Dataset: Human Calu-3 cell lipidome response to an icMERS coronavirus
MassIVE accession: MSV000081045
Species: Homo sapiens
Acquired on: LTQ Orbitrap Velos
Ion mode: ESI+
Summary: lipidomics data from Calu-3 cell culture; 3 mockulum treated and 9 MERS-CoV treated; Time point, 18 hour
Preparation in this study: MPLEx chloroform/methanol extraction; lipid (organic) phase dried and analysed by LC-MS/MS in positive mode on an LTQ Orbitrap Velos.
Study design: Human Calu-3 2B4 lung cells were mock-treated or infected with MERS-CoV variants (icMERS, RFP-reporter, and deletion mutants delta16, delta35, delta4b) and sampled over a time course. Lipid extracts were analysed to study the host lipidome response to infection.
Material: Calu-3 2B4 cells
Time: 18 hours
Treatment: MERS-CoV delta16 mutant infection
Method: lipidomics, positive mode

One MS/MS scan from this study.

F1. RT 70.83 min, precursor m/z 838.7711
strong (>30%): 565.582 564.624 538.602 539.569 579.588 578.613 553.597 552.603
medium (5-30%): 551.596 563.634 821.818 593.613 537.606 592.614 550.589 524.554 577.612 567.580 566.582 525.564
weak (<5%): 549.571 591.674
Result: Tentative composition C52H102NO6+. What was isolated is the M+2 isotope of that ion.
